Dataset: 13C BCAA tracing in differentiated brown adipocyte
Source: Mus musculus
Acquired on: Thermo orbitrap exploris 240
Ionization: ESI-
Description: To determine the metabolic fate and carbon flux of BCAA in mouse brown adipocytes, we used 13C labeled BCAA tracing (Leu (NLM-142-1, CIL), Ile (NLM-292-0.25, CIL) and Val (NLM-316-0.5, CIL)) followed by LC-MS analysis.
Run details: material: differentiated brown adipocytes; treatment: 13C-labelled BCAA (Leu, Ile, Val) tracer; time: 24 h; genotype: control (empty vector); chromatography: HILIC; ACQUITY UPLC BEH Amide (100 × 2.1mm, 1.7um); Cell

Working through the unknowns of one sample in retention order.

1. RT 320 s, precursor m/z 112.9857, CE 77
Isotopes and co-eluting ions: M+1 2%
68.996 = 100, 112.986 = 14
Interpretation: [M-H]- of C2HF3O2, probably Trifluoroacetic acid, O=C(O)C(F)(F)F. Likely class: Carboxylic acids and derivatives. Confidence 0.82.
Assigned peaks: 68.996: CF3- loss of CO2; 112.986: C2F3O2- precursor
Candidates for C2HF3O2 [M-H]-, with the chance of each: Trifluoroacetic acid, O=C(O)C(F)(F)F 0.82; not listed 0.18

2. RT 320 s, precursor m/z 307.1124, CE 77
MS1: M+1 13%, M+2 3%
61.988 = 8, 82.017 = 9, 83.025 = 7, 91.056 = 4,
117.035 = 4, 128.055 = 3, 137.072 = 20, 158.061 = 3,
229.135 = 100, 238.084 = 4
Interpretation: [M-H]- of C15H20N2O3S, probably benzylpenilloic acid, CC1(C)SC(CNC(=O)Cc2ccccc2)NC1C(=O)O. Likely class: Carboxylic acids and derivatives. Confidence 0.72.
Assigned peaks: 83.025: C3H3N2O-; 91.056: C7H7-; 117.035: C8H5O- loss of C7H14N2O2S; 137.072: C7H9N2O- loss of C8H10O2S; 229.135: C14H17N2O- loss of CH2O2S
Candidates for C15H20N2O3S [M-H]-, with the chance of each: benzylpenilloic acid, CC1(C)SC(CNC(=O)Cc2ccccc2)NC1C(=O)O 0.72; not listed 0.28

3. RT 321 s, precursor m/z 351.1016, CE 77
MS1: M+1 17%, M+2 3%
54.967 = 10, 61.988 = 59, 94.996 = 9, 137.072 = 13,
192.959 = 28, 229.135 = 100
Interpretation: Best ion formula, uncertain: C16H19N2O5S-. Another ion of the same compound would help confirm this. Confidence 0.59.
Assigned peaks: 94.996: C5H3S-; 137.072: C7H9N2O-; 229.135: C14H17N2O- loss of C2H2O4S

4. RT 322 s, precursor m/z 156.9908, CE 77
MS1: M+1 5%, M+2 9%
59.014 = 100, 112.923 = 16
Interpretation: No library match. No confident formula. Losses from the precursor: H3PO4 to 59.014. Small ions: 59.014 C2H3O2-.

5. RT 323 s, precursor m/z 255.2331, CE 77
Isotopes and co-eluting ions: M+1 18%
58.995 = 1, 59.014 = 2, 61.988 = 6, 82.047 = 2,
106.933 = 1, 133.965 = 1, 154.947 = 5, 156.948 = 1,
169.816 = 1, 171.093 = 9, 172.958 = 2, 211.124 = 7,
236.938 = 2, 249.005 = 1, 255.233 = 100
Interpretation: Composition C16H31O2-; not identified further.

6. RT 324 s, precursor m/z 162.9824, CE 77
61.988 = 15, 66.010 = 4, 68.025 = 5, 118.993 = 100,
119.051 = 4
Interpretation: Best ion formula, uncertain: C3F5O2-. Confidence 0.87.
Assigned peaks: 118.993: C2F5- loss of CO2

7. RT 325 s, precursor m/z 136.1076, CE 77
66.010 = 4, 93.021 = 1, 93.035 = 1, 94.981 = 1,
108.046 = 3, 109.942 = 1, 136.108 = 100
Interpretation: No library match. No confident formula.

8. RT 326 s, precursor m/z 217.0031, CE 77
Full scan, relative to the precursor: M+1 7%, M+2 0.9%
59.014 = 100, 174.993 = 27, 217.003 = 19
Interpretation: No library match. No confident formula. Losses from the precursor: C2H2O to 174.993. Small ions: 59.014 C2H3O2-.
